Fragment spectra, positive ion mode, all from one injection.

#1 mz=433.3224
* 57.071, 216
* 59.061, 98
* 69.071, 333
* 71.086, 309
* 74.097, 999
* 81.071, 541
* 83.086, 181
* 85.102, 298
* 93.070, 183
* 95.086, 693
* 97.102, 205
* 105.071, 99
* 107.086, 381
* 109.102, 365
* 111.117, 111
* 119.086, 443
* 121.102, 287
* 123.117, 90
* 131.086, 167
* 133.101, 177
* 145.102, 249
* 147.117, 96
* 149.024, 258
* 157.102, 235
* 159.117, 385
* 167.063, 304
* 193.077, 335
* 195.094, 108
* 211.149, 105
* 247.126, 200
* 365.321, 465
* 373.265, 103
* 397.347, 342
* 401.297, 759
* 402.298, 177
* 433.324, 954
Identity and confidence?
Mass differences fit CH4O to 401.297, HCl to 397.347. Low-mass fragments fit 159.117 C12H15+, 157.102 C12H13+, 147.117 C11H15+, 145.102 C11H13+, 133.101 C10H13+, 131.086 C10H11+, 123.117 C9H15+, 121.102 C9H13+, 119.086 C9H11+, 111.117 C8H15+, 109.102 C8H13+, 107.086 C8H11+, 105.071 C8H9+, 97.102 C7H13+, 95.086 C7H11+, 93.070 C7H9+, 85.102 C6H13+, 83.086 C6H11+, 81.071 C6H9+, 74.097 C4H12N+, 71.086 C5H11+, 69.071 C5H9+, 59.061 C2H7N2+, 57.071 C4H9+. Retention time: 491 s.

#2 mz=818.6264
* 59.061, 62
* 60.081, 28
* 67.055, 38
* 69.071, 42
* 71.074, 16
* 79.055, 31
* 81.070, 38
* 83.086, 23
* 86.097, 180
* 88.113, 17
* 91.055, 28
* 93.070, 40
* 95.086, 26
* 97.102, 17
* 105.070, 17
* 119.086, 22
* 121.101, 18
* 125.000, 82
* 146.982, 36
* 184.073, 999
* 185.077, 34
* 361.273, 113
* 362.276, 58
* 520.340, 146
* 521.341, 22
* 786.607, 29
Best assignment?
Tentative composition C45H89NO9P+. Another ion of the same compound would help confirm this. (p = 0.51). Retention time: 493 s.
Assigned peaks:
  m/z 69.071 C5H9+
  m/z 86.097 C5H12N+
  m/z 125.000 C2H6O4P+
  m/z 361.273 C23H37O3+
  m/z 520.340 C26H51NO7P+

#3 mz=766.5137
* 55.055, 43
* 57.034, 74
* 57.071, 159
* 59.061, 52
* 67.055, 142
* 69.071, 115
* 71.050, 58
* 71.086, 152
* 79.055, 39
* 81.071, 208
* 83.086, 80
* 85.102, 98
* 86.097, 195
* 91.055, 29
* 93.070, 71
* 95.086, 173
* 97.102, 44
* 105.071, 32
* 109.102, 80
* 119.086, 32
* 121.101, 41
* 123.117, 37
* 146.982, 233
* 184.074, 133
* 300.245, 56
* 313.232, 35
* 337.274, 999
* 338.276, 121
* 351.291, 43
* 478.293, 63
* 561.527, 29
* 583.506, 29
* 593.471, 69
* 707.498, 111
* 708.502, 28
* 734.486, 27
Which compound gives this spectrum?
Low-mass fragments fit 109.102 C8H13+, 95.086 C7H11+, 93.070 C7H9+, 86.097 C5H12N+, 85.102 C6H13+, 83.086 C6H11+, 81.071 C6H9+, 71.086 C5H11+, 71.050 C4H7O+, 69.071 C5H9+, 67.055 C5H7+, 59.061 C2H7N2+, 57.071 C4H9+, 57.034 C3H5O+. Retention time: 502 s.

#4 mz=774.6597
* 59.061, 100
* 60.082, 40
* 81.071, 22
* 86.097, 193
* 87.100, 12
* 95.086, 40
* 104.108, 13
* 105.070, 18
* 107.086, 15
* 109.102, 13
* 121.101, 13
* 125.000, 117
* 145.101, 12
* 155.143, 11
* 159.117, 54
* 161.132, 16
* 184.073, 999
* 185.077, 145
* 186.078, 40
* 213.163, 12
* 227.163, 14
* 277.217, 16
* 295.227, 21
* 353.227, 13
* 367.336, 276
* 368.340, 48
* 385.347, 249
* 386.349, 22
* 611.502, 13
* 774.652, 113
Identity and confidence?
Low-mass fragments fit 159.117 C12H15+, 86.097 C5H12N+, 59.061 C2H7N2+. Retention time: 506 s.

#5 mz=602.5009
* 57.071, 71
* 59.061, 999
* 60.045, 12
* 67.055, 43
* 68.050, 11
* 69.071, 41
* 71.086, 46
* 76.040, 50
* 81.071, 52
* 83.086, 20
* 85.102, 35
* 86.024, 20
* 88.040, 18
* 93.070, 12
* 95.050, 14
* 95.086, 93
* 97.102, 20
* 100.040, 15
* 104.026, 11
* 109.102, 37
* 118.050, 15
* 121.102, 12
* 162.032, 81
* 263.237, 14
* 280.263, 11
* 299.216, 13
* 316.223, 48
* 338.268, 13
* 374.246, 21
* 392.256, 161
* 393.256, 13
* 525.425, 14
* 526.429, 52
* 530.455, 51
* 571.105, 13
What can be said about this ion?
Low-mass fragments fit 95.086 C7H11+, 81.071 C6H9+, 59.061 C2H7N2+, 57.071 C4H9+. Retention time: 510 s.

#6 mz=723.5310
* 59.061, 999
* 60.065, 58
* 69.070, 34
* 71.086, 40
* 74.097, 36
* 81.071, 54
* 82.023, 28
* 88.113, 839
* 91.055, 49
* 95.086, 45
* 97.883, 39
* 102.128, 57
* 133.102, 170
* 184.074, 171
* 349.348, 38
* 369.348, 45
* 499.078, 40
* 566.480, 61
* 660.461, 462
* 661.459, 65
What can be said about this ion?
Tentative composition C40H77NaO7P+. Another ion of the same compound would help confirm this. Some main peaks are unassigned, so the spectrum may be mixed. Retention time: 510 s.

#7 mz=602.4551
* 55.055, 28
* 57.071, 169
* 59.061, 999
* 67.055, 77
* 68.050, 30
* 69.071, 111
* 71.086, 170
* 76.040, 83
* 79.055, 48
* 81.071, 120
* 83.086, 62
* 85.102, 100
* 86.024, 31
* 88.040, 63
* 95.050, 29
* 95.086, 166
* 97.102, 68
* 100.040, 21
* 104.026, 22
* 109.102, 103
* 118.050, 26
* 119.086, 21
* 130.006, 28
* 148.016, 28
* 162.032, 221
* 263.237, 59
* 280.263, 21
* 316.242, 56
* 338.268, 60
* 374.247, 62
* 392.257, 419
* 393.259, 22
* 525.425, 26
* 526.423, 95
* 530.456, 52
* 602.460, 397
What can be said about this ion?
Low-mass fragments fit 109.102 C8H13+, 97.102 C7H13+, 95.086 C7H11+, 88.040 C3H6NO2+, 85.102 C6H13+, 83.086 C6H11+, 81.071 C6H9+, 76.040 C2H6NO2+, 71.086 C5H11+, 69.071 C5H9+, 67.055 C5H7+, 59.061 C2H7N2+, 57.071 C4H9+. Retention time: 511 s.

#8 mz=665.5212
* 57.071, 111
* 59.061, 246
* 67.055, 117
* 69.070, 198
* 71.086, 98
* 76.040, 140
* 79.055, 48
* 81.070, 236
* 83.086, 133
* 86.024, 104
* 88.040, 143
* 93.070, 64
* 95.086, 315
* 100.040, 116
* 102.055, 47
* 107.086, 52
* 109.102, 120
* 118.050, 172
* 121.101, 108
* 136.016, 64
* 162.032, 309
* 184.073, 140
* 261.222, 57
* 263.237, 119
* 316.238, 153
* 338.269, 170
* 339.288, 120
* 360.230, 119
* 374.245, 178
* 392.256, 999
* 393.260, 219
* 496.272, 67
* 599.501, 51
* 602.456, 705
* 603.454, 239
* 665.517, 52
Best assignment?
Tentative formulas, best first: C35H74N2O7P+ (score 0.12, explains 96%). Low-mass fragments fit 121.101 C9H13+, 118.050 C4H8NO3+, 109.102 C8H13+, 107.086 C8H11+, 100.040 C4H6NO2+, 95.086 C7H11+, 93.070 C7H9+, 88.040 C3H6NO2+, 86.024 C3H4NO2+, 83.086 C6H11+, 81.070 C6H9+, 76.040 C2H6NO2+, 71.086 C5H11+, 69.070 C5H9+, 67.055 C5H7+, 59.061 C2H7N2+, 57.071 C4H9+. Retention time: 512 s.

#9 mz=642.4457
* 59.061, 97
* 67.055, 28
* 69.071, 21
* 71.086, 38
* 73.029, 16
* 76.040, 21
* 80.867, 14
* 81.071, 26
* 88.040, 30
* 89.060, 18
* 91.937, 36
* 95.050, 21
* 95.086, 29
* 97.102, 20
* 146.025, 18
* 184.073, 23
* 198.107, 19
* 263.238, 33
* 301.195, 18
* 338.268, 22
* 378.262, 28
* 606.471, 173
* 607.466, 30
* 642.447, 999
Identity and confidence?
Mass differences fit HCl to 606.471. Low-mass fragments fit 97.102 C7H13+, 95.086 C7H11+, 95.050 C6H7O+, 89.060 C4H9O2+, 88.040 C3H6NO2+, 81.071 C6H9+, 76.040 C2H6NO2+, 73.029 C3H5O2+, 71.086 C5H11+, 69.071 C5H9+, 67.055 C5H7+, 59.061 C2H7N2+. Retention time: 514 s.

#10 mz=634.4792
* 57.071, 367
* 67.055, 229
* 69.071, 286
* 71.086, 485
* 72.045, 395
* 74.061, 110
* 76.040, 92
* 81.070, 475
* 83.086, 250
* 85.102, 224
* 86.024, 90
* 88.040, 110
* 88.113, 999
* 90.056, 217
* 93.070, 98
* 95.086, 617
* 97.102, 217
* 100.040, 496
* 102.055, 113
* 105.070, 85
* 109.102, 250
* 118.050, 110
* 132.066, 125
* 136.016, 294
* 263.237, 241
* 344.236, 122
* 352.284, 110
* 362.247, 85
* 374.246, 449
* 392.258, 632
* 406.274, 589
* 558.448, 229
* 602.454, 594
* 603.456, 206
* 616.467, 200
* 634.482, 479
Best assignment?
Tentative formulas, best first: C34H69NO7P+ (score 0.70, explains 100%); C41H64NO4+ (score 0.21, explains 100%). Top candidate: [M+H]+ of C34H68NO7P. If C34H69NO7P+: fragment formulas: 616.467 C34H67NO6P+, 602.454 C33H65NO6P+, 406.274 C20H41NO5P+, 392.258 C19H39NO5P+, 374.246 C19H37NO4P+, 362.247 C18H37NO4P+, 352.284 C21H38NO3+, 263.237 C18H31O+, 136.016 C3H7NO3P+, 132.066 C5H10NO3+, 118.050 C4H8NO3+, 109.102 C8H13+, 105.070 C8H9+, 102.055 C4H8NO2+, 100.040 C4H6NO2+, 97.102 C7H13+, 95.086 C7H11+, 93.070 C7H9+, 90.056 C3H8NO2+, 88.113 C5H14N+, 88.040 C3H6NO2+, 86.024 C3H4NO2+, 85.102 C6H13+, 83.086 C6H11+, 81.070 C6H9+, 76.040 C2H6NO2+, 74.061 C3H8NO+, 72.045 C3H6NO+, 71.086 C5H11+, 69.071 C5H9+, 67.055 C5H7+, 57.071 C4H9+. Mass differences fit CH4O to 602.454. Retention time: 514 s.

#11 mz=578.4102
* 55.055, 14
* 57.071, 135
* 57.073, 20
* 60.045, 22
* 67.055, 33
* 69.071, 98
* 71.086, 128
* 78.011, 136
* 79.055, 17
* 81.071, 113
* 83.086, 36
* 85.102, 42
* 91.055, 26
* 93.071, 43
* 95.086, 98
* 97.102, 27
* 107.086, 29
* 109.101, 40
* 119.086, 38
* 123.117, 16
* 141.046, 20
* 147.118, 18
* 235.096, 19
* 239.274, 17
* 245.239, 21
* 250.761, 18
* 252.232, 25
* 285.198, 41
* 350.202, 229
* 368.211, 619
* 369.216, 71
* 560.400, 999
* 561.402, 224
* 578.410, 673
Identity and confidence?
Tentative formulas, best first: C39H52N3O+ (score 0.22, explains 89%). Mass differences fit H2O to 560.400. Low-mass fragments fit 95.086 C7H11+, 81.071 C6H9+, 71.086 C5H11+, 69.071 C5H9+, 57.071 C4H9+. Retention time: 519 s.

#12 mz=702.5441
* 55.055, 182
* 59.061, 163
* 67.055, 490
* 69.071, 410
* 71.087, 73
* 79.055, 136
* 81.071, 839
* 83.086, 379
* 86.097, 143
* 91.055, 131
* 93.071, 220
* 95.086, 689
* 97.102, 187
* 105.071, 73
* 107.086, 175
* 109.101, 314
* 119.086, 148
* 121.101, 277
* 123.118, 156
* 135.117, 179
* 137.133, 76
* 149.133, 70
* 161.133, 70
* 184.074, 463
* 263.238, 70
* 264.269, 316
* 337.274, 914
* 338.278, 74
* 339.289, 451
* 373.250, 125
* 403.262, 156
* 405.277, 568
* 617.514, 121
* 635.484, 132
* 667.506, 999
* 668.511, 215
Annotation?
Tentative formulas, best first: C39H77NO7P+ (score 0.65, explains 93%). Top candidate: [M+H]+ of C39H76NO7P. If C39H77NO7P+: fragments: 667.506 C39H72O6P+, 635.484 C38H68O5P+, 405.277 C21H42O5P+, 403.262 C21H40O5P+, 373.250 C20H38O4P+, 339.289 C21H39O3+, 337.274 C21H37O3+, 264.269 C18H34N+, 263.238 C18H31O+, 161.133 C12H17+, 149.133 C11H17+, 137.133 C10H17+, 135.117 C10H15+, 123.118 C9H15+, 121.101 C9H13+, 119.086 C9H11+, 109.101 C8H13+, 107.086 C8H11+, 105.071 C8H9+, 97.102 C7H13+, 95.086 C7H11+, 93.071 C7H9+, 91.055 C7H7+, 86.097 C5H12N+, 83.086 C6H11+, 81.071 C6H9+, 79.055 C6H7+, 71.087 C5H11+, 69.071 C5H9+, 67.055 C5H7+, 55.055 C4H7+. Retention time: 521 s.

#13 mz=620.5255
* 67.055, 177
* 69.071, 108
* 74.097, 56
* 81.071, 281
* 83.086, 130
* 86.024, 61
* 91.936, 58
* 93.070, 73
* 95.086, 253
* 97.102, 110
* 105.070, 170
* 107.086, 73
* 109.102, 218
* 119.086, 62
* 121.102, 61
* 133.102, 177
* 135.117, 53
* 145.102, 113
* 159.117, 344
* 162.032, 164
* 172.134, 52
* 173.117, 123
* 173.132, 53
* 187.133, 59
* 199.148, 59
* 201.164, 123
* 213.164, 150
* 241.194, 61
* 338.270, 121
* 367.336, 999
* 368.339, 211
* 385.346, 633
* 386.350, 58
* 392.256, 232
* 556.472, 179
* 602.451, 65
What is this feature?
Low-mass fragments fit 159.117 C12H15+, 145.102 C11H13+, 135.117 C10H15+, 133.102 C10H13+, 121.102 C9H13+, 119.086 C9H11+, 109.102 C8H13+, 107.086 C8H11+, 105.070 C8H9+, 97.102 C7H13+, 95.086 C7H11+, 93.070 C7H9+, 86.024 C3H4NO2+, 83.086 C6H11+, 81.071 C6H9+, 74.097 C4H12N+, 69.071 C5H9+, 67.055 C5H7+. Retention time: 521 s.

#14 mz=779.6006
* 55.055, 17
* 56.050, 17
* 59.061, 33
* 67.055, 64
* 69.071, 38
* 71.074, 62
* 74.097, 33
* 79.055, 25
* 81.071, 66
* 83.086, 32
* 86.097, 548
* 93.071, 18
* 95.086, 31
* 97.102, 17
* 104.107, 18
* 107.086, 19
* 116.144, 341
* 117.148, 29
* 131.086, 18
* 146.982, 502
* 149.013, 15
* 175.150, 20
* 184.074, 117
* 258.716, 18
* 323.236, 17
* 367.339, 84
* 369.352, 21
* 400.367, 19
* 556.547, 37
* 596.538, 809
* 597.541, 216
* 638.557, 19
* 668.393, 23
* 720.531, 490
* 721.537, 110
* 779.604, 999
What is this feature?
C43H85N2NaO6P+; most likely C43H85N2O6P as [M+Na]+. No structure assigned. Likely class: Sphingolipids. (p = 0.90). Retention time: 528 s.
Assigned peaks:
  m/z 59.061 C2H7N2+
  m/z 67.055 C5H7+
  m/z 69.071 C5H9+
  m/z 74.097 C4H12N+
  m/z 81.071 C6H9+
  m/z 86.097 C5H12N+
  m/z 116.144 C7H18N+
  m/z 146.982 C2H5NaO4P+
  m/z 367.339 C27H43+
  m/z 720.531 C40H76NNaO6P+ (C3H9N lost)
  m/z 779.604 C43H85N2NaO6P+ (precursor)

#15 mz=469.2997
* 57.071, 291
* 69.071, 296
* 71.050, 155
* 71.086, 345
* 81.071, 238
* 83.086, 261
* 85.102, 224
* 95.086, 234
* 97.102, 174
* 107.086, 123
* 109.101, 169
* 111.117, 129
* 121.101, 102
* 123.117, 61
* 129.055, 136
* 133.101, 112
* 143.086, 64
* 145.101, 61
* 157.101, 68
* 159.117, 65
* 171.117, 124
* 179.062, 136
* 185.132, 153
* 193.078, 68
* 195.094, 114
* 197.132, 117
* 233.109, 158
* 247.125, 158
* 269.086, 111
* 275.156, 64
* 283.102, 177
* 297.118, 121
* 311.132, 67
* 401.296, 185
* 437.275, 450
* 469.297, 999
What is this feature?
Mass differences fit CH4O to 437.275. Low-mass fragments fit 171.117 C13H15+, 159.117 C12H15+, 157.101 C12H13+, 145.101 C11H13+, 143.086 C11H11+, 133.101 C10H13+, 123.117 C9H15+, 121.101 C9H13+, 111.117 C8H15+, 109.101 C8H13+, 107.086 C8H11+, 97.102 C7H13+, 95.086 C7H11+, 85.102 C6H13+, 83.086 C6H11+, 81.071 C6H9+, 71.086 C5H11+, 71.050 C4H7O+, 69.071 C5H9+, 57.071 C4H9+. Retention time: 530 s.

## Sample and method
Species: Homo sapiens
Preparation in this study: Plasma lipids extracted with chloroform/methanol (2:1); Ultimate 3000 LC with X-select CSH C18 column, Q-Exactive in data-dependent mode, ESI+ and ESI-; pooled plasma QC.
Study design: Plasma lipidomics to find lipid biomarkers for non-invasive diagnosis of malignant brain gliomas versus healthy controls. Untargeted LC-MS discovery cohort was analysed, with pooled plasma QC samples run throughout.
Material: plasma
Extract: chloroform/methanol (2:1)
Title: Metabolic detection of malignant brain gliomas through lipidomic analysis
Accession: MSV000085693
